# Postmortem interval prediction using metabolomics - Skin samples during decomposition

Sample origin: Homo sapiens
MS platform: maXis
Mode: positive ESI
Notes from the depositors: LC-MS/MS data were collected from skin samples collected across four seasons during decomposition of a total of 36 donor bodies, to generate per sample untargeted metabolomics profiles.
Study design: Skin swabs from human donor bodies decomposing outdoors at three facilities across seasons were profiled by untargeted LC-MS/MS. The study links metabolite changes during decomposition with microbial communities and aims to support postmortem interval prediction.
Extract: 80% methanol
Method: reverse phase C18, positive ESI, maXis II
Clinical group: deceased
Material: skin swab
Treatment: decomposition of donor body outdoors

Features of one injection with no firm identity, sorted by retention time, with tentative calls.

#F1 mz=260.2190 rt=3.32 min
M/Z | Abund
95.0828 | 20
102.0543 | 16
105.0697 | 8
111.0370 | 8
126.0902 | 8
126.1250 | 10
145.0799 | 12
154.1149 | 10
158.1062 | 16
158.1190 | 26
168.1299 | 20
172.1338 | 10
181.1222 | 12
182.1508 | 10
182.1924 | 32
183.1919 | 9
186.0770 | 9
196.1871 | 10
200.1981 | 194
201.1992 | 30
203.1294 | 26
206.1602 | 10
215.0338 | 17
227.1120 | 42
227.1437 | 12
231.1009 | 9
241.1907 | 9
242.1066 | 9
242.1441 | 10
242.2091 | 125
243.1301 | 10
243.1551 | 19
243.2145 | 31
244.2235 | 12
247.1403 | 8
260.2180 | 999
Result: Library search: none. No formula scored well. Precursor loses H2O to 242.2091, C2H4O2 to 200.1981. Low-mass fragments fit 102.0543 C4H8NO2+.

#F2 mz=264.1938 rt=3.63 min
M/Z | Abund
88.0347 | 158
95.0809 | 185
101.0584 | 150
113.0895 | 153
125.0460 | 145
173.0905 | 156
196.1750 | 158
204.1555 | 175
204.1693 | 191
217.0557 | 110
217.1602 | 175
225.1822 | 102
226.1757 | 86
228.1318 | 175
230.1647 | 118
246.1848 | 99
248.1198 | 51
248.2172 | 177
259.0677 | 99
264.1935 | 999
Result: Tentative composition C16H26NO2+. This scan alone may not settle the call.

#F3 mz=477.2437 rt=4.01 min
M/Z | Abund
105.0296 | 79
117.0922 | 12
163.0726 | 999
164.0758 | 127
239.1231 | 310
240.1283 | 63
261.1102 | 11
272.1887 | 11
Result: Tentative composition C26H37O8+. Another ion of the same compound would help confirm this. Some main peaks are unassigned, so the spectrum may be mixed.

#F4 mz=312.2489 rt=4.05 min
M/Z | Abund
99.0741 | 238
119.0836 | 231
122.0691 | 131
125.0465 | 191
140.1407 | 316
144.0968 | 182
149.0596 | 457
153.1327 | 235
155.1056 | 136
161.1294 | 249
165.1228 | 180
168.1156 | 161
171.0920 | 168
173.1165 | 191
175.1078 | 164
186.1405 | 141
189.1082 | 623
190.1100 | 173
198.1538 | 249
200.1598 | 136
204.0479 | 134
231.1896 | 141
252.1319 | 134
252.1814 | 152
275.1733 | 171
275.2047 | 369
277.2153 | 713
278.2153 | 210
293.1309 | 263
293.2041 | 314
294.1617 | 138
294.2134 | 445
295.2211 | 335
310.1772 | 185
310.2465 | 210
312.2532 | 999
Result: Tentative composition C18H34NO3+. This scan alone may not settle the call. Some main peaks are unassigned, so the spectrum may be mixed.

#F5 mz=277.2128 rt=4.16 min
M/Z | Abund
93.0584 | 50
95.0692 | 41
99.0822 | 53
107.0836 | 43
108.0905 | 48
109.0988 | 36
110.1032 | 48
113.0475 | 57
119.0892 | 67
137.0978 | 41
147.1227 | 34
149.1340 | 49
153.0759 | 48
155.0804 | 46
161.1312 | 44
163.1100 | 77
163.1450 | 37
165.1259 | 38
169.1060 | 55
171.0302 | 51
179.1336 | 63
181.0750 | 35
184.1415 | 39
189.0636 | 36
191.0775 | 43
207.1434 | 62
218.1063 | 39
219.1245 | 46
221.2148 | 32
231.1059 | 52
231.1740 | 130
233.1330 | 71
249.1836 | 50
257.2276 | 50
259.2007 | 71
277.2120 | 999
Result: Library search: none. No formula scored well. Precursor loses C2H4 to 249.1836. Low-mass fragments fit 99.0822 C6H11O+.

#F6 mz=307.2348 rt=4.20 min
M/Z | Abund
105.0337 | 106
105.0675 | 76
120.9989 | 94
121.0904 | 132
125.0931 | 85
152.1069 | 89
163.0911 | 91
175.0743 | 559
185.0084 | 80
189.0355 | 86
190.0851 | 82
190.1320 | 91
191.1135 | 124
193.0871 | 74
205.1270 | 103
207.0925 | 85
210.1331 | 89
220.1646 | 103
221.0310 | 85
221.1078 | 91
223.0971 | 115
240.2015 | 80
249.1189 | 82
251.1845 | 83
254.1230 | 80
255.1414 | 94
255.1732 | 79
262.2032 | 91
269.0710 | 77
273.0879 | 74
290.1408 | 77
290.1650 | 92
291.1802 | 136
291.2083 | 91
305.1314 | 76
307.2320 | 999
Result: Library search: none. Formula candidates: C18H31N2O2+ 0.12.

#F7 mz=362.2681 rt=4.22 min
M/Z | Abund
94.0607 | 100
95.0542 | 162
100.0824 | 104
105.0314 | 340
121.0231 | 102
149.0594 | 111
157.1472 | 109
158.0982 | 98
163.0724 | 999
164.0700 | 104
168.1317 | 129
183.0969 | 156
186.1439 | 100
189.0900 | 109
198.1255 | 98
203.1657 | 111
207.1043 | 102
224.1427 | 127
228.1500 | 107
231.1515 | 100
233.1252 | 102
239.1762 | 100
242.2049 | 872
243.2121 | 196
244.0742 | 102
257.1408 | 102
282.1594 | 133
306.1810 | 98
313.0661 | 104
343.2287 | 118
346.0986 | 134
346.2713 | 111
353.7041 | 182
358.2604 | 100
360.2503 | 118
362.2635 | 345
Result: Tentative composition C22H36NO3+.

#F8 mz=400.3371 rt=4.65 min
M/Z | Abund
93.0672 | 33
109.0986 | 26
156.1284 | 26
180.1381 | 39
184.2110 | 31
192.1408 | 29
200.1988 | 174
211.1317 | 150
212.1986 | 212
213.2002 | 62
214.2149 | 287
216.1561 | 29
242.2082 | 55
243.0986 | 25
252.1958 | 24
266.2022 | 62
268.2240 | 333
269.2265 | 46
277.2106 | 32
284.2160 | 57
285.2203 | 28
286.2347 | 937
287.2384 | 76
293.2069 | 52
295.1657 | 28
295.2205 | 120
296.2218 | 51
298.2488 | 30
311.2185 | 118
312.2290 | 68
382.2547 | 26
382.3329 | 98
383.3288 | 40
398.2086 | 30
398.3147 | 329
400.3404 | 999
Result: Tentative composition C23H46NO4+. This scan alone may not settle the call. Confidence 0.73.
Peak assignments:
- 180.1381 C11H18NO+
- 200.1988 C12H26NO+
- 211.1317 C12H19O3+ loss of C11H27NO
- 214.2149 C13H28NO+ loss of C10H18O3
- 286.2347 C16H32NO3+ loss of C7H14O
- 382.3329 C23H44NO3+ loss of H2O
- 400.3404 C23H46NO4+ (precursor)

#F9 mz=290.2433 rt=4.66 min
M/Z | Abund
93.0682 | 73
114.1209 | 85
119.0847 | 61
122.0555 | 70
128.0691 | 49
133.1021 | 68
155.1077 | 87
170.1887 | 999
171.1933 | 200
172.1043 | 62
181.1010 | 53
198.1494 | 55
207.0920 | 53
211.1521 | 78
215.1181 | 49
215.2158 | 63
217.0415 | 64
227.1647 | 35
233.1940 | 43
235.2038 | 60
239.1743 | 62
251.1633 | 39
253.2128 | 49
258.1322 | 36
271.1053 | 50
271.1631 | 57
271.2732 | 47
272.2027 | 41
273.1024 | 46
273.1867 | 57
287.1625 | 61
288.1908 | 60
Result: Tentative composition C17H33NNaO+. Another ion of the same compound would help confirm this. Confidence 0.59.
Peak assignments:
- 133.1021 C10H13+ loss of C7H20NNaO
- 170.1887 C11H24N+ loss of C6H9NaO

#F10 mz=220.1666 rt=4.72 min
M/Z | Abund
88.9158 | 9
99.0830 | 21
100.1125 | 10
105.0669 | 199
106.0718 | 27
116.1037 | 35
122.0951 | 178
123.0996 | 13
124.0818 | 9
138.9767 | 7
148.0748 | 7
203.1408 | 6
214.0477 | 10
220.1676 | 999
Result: Tentative composition C14H22NO+. This scan alone may not settle the call.

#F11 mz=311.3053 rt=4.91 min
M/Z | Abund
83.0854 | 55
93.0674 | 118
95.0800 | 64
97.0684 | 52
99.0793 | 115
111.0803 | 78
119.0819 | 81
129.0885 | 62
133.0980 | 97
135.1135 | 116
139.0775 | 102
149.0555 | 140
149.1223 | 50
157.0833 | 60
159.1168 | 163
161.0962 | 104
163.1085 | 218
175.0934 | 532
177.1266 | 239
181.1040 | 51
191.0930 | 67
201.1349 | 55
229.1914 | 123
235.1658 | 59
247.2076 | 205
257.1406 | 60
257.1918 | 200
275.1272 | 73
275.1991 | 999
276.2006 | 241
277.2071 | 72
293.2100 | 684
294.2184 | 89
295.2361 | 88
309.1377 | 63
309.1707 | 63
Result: Tentative composition C19H39N2O+. The call may need more than this one scan. Some main peaks are unassigned, so the spectrum may be mixed.

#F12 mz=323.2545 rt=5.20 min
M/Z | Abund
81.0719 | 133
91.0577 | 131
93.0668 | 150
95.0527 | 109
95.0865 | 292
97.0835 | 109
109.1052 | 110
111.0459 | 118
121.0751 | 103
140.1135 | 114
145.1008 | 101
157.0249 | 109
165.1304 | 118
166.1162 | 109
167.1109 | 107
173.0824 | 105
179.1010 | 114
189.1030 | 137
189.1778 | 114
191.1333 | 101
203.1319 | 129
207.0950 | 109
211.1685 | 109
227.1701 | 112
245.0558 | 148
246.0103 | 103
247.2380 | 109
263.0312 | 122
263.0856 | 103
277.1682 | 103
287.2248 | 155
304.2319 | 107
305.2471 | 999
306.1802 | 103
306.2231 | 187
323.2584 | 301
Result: Tentative composition C20H35O3+. This scan alone may not settle the call. Some main peaks are unassigned, so the spectrum may be mixed.

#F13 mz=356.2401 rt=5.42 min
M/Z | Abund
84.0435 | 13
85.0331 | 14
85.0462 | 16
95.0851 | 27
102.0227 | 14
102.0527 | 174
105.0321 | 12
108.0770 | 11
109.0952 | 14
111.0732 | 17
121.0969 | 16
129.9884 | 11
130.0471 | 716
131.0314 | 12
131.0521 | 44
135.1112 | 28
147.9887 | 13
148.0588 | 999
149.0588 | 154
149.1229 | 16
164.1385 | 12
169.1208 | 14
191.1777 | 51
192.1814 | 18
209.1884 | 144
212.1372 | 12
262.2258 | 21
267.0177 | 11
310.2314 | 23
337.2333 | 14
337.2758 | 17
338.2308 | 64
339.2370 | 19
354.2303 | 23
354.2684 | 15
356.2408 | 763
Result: Ion C19H34NO5+, likely [M+H]+ of C19H33NO5; structure open. Likely class: Carboxylic acids and derivatives. This scan alone may not settle the call. Confidence 0.83.
Peak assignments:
- 148.0588 C5H10NO4+
- 149.0588 C9H9O2+
- 191.1777 C14H23+ loss of C5H11NO5
- 209.1884 C14H25O+ loss of C5H9NO4
- 338.2308 C19H32NO4+ loss of H2O
- 356.2408 C19H34NO5+ (precursor)

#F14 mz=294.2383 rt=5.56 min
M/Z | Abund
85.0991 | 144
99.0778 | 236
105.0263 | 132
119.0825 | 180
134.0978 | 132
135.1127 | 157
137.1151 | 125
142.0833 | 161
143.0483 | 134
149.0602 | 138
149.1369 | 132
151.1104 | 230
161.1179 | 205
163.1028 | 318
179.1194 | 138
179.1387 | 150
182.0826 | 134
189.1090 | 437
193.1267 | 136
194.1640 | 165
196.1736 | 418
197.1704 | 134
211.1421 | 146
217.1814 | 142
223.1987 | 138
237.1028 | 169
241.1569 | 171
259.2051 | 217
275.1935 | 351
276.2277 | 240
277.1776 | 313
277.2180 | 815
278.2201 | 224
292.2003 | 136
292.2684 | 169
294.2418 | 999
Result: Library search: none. No formula scored well. Precursor loses H2O to 276.2277.

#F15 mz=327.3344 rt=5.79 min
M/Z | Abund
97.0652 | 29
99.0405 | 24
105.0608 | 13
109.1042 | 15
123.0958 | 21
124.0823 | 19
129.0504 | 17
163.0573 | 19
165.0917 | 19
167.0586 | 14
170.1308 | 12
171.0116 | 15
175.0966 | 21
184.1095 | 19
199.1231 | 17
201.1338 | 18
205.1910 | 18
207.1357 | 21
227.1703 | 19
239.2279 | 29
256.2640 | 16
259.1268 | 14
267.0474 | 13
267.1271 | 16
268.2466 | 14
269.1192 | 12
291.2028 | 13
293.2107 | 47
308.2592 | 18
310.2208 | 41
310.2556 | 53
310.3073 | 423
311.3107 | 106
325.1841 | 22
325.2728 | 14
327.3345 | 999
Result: Tentatively palmitoylputrescine, CCCCCCCCCCCCCCCC(=O)NCCCCN or a related isomer (C20H42N2O, [M+H]+). Confidence 0.65.
Chance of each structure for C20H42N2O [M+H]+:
- 0.20 N-(2-aminoethyl)octadecanamide, CCCCCCCCCCCCCCCCCC(=O)NCCN
- 0.04 palmitoylputrescine, CCCCCCCCCCCCCCCC(=O)NCCCCN
- 0.76 something else
Peak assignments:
- 97.0652 C6H9O+
- 310.3073 C20H40NO+ loss of NH3
- 327.3345 C20H43N2O+ (precursor)

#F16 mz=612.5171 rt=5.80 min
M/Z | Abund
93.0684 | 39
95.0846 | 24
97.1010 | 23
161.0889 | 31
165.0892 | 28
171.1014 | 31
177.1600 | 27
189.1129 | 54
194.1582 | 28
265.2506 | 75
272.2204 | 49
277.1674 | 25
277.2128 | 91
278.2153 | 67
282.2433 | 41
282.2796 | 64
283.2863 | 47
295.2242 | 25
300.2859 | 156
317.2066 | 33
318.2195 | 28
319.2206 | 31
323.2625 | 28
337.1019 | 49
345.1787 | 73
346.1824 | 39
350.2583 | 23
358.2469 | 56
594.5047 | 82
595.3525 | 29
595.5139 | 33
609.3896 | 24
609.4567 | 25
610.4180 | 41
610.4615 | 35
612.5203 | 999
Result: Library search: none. No formula scored well. Precursor loses H2O to 594.5047. Low-mass fragments fit 97.1010 C7H13+.
